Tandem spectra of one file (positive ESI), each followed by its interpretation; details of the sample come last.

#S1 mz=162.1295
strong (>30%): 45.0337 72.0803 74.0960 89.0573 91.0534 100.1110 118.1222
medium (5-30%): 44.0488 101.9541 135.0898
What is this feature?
Small ions: 74.0960 C4H12N+, 72.0803 C4H10N+, 44.0488 C2H6N+.

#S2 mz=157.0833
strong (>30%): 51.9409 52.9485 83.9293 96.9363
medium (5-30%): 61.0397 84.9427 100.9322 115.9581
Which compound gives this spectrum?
Likely inorganic or metal-containing ion.

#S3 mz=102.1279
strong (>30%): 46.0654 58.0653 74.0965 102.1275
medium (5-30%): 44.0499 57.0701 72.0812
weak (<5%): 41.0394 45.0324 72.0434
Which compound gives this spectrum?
[M+H]+ of C6H15N, probably Triethylamine, CCN(CC)CC.
Peaks:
102.1275: precursor
74.0965: C4H12N+ loss of C2H4
72.0812: C4H10N+ loss of C2H6
58.0653: C3H8N+ loss of C3H8
57.0701: C4H9+ loss of C2H7N
46.0654: C2H8N+ loss of C4H8
44.0499: C2H6N+ loss of C4H10
Possible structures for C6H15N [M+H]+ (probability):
0.80 Triethylamine, CCN(CC)CC
0.20 other

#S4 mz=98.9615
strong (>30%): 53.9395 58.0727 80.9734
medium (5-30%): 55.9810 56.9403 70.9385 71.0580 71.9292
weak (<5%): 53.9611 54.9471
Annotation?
Likely inorganic or metal-containing ion.

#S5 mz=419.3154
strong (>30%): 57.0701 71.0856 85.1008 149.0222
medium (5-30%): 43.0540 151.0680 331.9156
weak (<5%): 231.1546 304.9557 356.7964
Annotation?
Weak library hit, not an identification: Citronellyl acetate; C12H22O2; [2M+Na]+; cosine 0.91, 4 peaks. Tentative formulas, best first: C26H43O4+ (58% of fragment height). If right, neutral C26H42O4, [M+H]+. Under C26H43O4+: fragments: 149.0222 C8H5O3+, 85.1008 C6H13+, 71.0856 C5H11+, 57.0701 C4H9+, 43.0540 C3H7+.

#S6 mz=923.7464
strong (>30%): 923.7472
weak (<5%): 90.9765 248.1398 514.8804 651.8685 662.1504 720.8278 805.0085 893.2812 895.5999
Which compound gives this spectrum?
The ion is C57H104KO6+. This ion alone may not settle the call.

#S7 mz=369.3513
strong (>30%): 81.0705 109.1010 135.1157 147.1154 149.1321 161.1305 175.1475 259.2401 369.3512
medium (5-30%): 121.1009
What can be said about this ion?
The ion is C27H45+.

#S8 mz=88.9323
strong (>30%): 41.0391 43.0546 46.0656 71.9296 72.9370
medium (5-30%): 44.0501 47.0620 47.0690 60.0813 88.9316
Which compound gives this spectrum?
Probably not a sample metabolite as such: iron adduct ion, FeHO2+.

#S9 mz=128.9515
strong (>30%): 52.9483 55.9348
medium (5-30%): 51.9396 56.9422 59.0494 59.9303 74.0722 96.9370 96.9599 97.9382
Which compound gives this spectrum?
Likely inorganic or metal-containing ion.

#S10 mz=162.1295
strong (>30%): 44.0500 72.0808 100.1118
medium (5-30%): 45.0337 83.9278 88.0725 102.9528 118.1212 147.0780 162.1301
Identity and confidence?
Small ions: 100.1118 C6H14N+, 72.0808 C4H10N+, 44.0500 C2H6N+.

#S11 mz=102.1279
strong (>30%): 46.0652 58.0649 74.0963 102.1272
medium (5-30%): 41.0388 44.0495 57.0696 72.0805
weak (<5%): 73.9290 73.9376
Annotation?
[M+H]+ of C6H15N, probably Triethylamine, CCN(CC)CC.
Peaks:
102.1272: precursor
74.0963: C4H12N+ loss of C2H4
72.0805: C4H10N+ loss of C2H6
58.0649: C3H8N+ loss of C3H8
57.0696: C4H9+ loss of C2H7N
46.0652: C2H8N+ loss of C4H8
44.0495: C2H6N+ loss of C4H10
41.0388: C3H5+ loss of C3H11N
Possible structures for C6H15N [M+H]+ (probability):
0.80 Triethylamine, CCN(CC)CC
0.20 other

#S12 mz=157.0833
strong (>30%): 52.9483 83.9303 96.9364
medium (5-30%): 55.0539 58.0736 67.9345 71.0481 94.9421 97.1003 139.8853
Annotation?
Likely inorganic or metal-containing ion.

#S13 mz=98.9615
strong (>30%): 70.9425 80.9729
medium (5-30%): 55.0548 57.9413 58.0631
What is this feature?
Likely inorganic or metal-containing ion.

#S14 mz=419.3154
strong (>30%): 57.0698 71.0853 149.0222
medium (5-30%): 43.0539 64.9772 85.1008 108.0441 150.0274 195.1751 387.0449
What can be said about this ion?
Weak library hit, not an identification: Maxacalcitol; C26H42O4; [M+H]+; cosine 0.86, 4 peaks. Tentative formulas, best first: C26H43O4+ (51% of fragment height). If right, neutral C26H42O4, [M+H]+. Under C26H43O4+: main product ions: 149.0222 C8H5O3+, 85.1008 C6H13+, 71.0853 C5H11+, 57.0698 C4H9+, 43.0539 C3H7+.

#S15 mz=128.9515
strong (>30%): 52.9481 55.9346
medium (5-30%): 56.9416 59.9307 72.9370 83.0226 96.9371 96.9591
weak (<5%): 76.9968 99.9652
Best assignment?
Likely inorganic or metal-containing ion.

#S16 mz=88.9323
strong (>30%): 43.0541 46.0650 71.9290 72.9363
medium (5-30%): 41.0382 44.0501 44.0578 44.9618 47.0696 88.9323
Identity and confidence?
Probably not a sample metabolite as such: iron adduct ion, FeHO2+.

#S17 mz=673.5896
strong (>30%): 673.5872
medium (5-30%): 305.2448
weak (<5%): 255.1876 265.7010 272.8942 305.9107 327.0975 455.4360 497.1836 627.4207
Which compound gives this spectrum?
Tentatively the lipid CE 18:1 (C45H78O2, [M+Na]+).
Peaks:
673.5872: precursor
305.2448: C18H34NaO2+

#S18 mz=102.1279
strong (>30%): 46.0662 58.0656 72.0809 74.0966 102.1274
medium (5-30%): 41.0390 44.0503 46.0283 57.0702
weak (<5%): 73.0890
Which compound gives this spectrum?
[M+H]+ of C6H15N, probably Triethylamine, CCN(CC)CC.
Peaks:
102.1274: precursor
74.0966: C4H12N+ loss of C2H4
72.0809: C4H10N+ loss of C2H6
58.0656: C3H8N+ loss of C3H8
57.0702: C4H9+ loss of C2H7N
44.0503: C2H6N+ loss of C4H10
41.0390: C3H5+ loss of C3H11N
Possible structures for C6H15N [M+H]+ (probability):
0.80 Triethylamine, CCN(CC)CC
0.20 other

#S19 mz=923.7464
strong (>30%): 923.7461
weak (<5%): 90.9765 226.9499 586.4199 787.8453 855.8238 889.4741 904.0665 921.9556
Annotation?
The ion is C57H104KO6+. This ion alone may not settle the call.

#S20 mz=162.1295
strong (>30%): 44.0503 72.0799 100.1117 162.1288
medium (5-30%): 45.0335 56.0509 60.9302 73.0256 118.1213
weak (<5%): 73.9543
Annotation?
Small ions: 100.1117 C6H14N+, 72.0799 C4H10N+.

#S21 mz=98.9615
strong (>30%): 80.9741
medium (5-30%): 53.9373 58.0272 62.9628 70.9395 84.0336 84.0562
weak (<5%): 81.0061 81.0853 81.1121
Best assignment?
Likely inorganic or metal-containing ion.

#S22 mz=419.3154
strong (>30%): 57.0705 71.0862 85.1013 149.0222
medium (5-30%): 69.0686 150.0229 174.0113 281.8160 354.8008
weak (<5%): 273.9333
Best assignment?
Best ion formula, uncertain: C26H43O4+. The call may need more than this one scan.
Peaks:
149.0222: C8H5O3+
85.1013: C6H13+
71.0862: C5H11+
57.0705: C4H9+

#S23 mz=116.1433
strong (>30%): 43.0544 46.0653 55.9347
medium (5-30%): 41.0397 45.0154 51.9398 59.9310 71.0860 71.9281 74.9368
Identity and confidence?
C7H18N+; most likely C7H17N as [M+H]+. No structure assigned.

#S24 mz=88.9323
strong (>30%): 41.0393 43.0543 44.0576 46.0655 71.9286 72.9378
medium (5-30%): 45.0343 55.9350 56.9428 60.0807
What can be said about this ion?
Probably not a sample metabolite as such: iron adduct ion, FeHO2+.

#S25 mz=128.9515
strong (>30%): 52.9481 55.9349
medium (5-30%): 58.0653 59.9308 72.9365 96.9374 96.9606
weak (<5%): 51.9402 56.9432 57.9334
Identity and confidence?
Likely inorganic or metal-containing ion.

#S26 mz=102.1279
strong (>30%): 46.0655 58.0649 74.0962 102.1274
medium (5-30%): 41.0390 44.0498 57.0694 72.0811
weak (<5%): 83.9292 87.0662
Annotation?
[M+H]+ of C6H15N, probably Triethylamine, CCN(CC)CC.
Peaks:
102.1274: precursor
74.0962: C4H12N+ loss of C2H4
72.0811: C4H10N+ loss of C2H6
58.0649: C3H8N+ loss of C3H8
57.0694: C4H9+ loss of C2H7N
46.0655: C2H8N+ loss of C4H8
44.0498: C2H6N+ loss of C4H10
41.0390: C3H5+ loss of C3H11N
Possible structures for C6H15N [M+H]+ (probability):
0.80 Triethylamine, CCN(CC)CC
0.20 other

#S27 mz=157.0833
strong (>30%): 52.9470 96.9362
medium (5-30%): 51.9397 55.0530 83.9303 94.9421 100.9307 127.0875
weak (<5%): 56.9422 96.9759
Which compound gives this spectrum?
Likely inorganic or metal-containing ion.

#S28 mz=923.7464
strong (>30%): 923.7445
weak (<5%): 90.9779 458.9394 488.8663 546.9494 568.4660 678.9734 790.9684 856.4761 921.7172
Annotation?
The ion is C57H104KO6+. This ion alone may not settle the call.

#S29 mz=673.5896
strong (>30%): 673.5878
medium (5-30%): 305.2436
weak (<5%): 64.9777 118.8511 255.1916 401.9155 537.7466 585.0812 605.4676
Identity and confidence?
Tentatively the lipid CE 18:1 (C45H78O2, [M+Na]+).
Peaks:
673.5878: precursor
305.2436: C18H34NaO2+

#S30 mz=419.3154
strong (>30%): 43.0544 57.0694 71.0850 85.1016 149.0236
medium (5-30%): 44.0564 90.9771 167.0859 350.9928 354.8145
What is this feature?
Tentatively Diisononyl phthalate, CC(C)CCCCCCOC(=O)c1ccccc1C(=O)OCCCCCCC(C)C or a related isomer (C26H42O4, [M+H]+).
Peaks:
167.0859: C13H11+
149.0236: C8H5O3+
85.1016: C6H13+
71.0850: C5H11+
57.0694: C4H9+
43.0544: C3H7+
Possible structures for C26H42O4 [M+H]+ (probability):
0.69 Diisononyl phthalate, CC(C)CCCCCCOC(=O)c1ccccc1C(=O)OCCCCCCC(C)C
0.08 Bis(3,5,5-trimethylhexyl) phthalate, CC(CCOC(=O)c1ccccc1C(=O)OCCC(C)CC(C)(C)C)CC(C)(C)C
0.23 other

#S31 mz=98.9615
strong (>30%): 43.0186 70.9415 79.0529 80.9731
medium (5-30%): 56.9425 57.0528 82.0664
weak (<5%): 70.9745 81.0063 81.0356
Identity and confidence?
Likely inorganic or metal-containing ion.

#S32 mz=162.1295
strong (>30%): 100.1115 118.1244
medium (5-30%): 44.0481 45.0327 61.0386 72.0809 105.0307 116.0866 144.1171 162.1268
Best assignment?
Losses from the precursor: C2H6O to 116.0866. Small ions: 100.1115 C6H14N+, 72.0809 C4H10N+.

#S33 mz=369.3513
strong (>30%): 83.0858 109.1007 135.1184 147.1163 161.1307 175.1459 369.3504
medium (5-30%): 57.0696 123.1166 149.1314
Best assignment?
The ion is C27H45+.

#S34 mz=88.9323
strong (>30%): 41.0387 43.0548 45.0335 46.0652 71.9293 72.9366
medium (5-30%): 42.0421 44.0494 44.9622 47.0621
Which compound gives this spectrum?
Probably not a sample metabolite as such: iron adduct ion, FeHO2+.

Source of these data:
Organism or sample type: Homo sapiens
MS platform: 6545 Q-TOF LC/MS
Project: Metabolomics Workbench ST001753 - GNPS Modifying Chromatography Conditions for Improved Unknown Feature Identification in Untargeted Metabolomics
